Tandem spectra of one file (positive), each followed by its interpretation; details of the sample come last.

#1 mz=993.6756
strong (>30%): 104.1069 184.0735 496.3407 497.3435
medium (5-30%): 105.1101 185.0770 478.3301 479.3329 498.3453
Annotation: Best ion formula, uncertain: C48H101N2O14P2+. The selected precursor is its M+2 isotope peak. RT = 446 s

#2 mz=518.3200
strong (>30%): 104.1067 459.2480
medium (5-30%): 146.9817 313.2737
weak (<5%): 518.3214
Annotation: Probably LPC 16:0, C24H50NO7P, as [M+Na]+. RT = 446 s.
Annotated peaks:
  518.3214 = precursor
  459.2480 = C21H41NaO7P+ (loss of C3H9N)
  313.2737 = C19H37O3+
  146.9817 = C2H5NaO4P+
  104.1067 = C5H14NO+

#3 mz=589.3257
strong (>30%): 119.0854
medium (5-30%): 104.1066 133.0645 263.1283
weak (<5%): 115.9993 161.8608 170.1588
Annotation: Low-mass fragments fit 119.0854 C9H11+, 104.1066 C5H14NO+. Commonly read as 104.1066 (choline), though other structures fit. Tentative formulas, best first: C35H45N2O6+ 0.17. RT = 452 s

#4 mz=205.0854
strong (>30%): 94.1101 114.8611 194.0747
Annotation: Best ion formula, uncertain: C12H13O3+. RT = 452 s

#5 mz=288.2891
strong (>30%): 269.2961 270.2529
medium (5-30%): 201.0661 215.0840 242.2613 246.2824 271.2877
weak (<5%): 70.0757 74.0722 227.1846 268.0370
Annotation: Best ion formula, uncertain: C17H38NO2+. RT = 455 s

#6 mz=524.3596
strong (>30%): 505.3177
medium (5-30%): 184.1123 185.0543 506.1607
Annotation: Best ion formula, uncertain: C26H53NO7P+. The selected precursor is its M+2 isotope peak. RT = 458 s

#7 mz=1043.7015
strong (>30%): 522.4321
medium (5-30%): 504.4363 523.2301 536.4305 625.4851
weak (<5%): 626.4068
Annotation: Best ion formula, uncertain: C52H105N2O14P2+. This scan alone may not settle the call. Much of the strong signal is not assigned to this ion. RT = 459 s

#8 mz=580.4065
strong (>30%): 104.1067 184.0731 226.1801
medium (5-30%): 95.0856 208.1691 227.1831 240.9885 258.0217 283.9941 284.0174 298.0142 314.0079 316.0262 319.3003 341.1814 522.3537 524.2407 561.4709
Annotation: Best ion formula, uncertain: C28H59N3O7P+. This scan alone may not settle the call. RT = 459 s.
Annotated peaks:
  522.3537 = C26H53NO7P+ (loss of C2H6N2)
  319.3003 = C22H39O+
  226.1801 = C13H24NO2+
  208.1691 = C13H22NO+
  184.0731 = C5H15NO4P+
  104.1067 = C5H14NO+
  95.0856 = C7H11+

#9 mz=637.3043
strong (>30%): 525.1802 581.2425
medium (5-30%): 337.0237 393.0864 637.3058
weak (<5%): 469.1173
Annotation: Mass differences fit C4H8 to 581.2425. Tentative formulas, best first: C29H49O15+ 0.87. Top candidate: [M+H]+ of C29H48O15. If C29H49O15+: assigned ions: 581.2425 C25H41O15+, 525.1802 C21H33O15+, 469.1173 C17H25O15+, 393.0864 C11H21O15+, 337.0237 C7H13O15+. RT = 476 s

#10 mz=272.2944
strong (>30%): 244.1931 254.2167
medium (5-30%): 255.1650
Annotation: Best ion formula, uncertain: C17H38NO+. This scan alone may not settle the call. Much of the strong signal is not assigned to this ion. RT = 478 s

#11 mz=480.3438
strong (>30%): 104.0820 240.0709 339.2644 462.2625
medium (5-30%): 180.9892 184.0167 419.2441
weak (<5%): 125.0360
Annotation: Best ion formula, uncertain: C24H51NO6P+. This scan alone may not settle the call. RT = 481 s

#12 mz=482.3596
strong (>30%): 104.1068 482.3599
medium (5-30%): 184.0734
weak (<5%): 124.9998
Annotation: Probably LPC O-16:0, C24H52NO6P, as [M+H]+. RT = 488 s.
Annotated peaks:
  482.3599 = precursor
  184.0734 = C5H15NO4P+
  124.9998 = C2H6O4P+
  104.1068 = C5H14NO+

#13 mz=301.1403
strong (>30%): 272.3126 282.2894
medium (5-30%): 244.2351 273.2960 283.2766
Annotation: Best ion formula, uncertain: C16H22NaO4+. Another ion of the same compound would help confirm this. Much of the strong signal is not assigned to this ion. RT = 489 s

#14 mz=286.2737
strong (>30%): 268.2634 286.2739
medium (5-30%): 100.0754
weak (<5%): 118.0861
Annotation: C17H36NO2+; most likely C17H35NO2 as [M+H]+. No structure assigned. RT = 494 s.
Annotated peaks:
  286.2739 = precursor
  268.2634 = C17H34NO+ (loss of H2O)
  118.0861 = C5H12NO2+
  100.0754 = C5H10NO+

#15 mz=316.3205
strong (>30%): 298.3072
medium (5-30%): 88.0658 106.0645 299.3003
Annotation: Ion formula C19H42NO2+; adduct and structure open. RT = 503 s

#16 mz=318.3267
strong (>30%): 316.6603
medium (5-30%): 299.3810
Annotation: Best ion formula, uncertain: C19H42NO2+. The selected precursor is its M+2 isotope peak. RT = 505 s

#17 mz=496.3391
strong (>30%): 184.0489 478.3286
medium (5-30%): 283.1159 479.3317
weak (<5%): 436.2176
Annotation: Ion formula C24H51NO7P+; adduct and structure open. Likely class: Glycerophospholipids. This scan alone may not settle the call. RT = 508 s.
Annotated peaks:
  478.3286 = C24H49NO6P+ (loss of H2O)

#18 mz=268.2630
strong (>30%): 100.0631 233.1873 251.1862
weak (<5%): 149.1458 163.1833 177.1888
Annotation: Ion formula C17H34NO+; adduct and structure open. This scan alone may not settle the call. Much of the strong signal is not assigned to this ion. RT = 518 s

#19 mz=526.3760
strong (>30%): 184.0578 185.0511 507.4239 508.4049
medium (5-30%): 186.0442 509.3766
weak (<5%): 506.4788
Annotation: Best ion formula, uncertain: C26H55NO7P+. The selected precursor is its M+2 isotope peak. RT = 520 s

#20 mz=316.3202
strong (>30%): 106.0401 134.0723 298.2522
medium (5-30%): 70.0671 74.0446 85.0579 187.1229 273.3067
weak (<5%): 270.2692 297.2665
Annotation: Best ion formula, uncertain: C19H42NO2+. This scan alone may not settle the call. RT = 523 s

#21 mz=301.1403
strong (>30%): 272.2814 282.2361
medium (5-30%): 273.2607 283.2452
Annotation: Best ion formula, uncertain: C16H22NaO4+. Much of the strong signal is not assigned to this ion. RT = 526 s

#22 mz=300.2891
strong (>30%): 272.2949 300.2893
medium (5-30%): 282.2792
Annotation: C18H38NO2+; most likely C18H37NO2 as [M+H]+. No structure assigned. RT = 526 s.
Annotated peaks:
  300.2893 = precursor
  282.2792 = C18H36NO+ (loss of H2O)
  272.2949 = C17H38NO+ (loss of CO)

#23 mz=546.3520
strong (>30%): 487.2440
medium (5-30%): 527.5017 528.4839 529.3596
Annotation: Best ion formula, uncertain: C26H54NNaO7P+. This scan alone may not settle the call. Much of the strong signal is not assigned to this ion. RT = 528 s

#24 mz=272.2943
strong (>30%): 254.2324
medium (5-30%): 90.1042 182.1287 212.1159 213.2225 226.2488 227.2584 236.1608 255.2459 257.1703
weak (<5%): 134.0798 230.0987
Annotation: Best ion formula, uncertain: C17H38NO+. May be an in-source fragment. Much of the strong signal is not assigned to this ion. RT = 533 s

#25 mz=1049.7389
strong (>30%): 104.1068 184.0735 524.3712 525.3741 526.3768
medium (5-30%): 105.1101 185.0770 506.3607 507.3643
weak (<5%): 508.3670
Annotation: Ion formula C52H109N2O14P2+; adduct and structure open. The selected precursor is its M+2 isotope peak. RT = 540 s

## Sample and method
Species: Homo sapiens
Preparation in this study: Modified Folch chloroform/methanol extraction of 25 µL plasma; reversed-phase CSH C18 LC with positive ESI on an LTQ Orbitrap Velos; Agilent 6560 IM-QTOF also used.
Material: plasma
Extract: modified Folch chloroform/methanol
Method: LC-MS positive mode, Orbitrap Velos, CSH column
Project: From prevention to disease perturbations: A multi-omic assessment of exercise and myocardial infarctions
